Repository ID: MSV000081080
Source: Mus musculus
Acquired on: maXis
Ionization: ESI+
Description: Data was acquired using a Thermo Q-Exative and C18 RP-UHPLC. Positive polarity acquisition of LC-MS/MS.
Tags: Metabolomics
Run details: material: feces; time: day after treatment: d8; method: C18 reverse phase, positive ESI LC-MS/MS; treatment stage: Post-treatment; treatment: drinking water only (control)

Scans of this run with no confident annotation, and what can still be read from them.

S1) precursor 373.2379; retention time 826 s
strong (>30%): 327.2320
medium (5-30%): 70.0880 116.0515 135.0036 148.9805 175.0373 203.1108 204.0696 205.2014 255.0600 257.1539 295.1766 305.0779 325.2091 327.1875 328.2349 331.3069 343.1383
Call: Ion formula probably C23H33O4+.
Assigned peaks: 257.1539 = C17H21O2+; 327.2320 = C22H31O2+ (loss of CH2O2)

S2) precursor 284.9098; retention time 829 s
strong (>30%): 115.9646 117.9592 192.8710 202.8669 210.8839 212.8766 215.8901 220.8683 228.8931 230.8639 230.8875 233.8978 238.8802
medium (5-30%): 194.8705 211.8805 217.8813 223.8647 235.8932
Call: Likely inorganic or metal-containing ion.

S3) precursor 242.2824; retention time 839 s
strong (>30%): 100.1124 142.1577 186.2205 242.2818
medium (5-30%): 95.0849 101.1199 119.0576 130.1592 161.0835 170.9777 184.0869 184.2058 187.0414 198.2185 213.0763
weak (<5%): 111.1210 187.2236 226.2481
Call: Mass differences fit C4H8 to 186.2205. Fragments with one fitting formula: 142.1577 C9H20N+, 130.1592 C8H20N+. Ranked ion formulas (unconfirmed): C16H36N+ (53% of fragment height).

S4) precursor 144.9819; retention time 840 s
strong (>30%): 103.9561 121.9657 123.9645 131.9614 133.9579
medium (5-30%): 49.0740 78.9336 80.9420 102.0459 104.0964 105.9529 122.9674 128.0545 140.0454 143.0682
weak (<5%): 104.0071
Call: Likely inorganic or metal-containing ion.
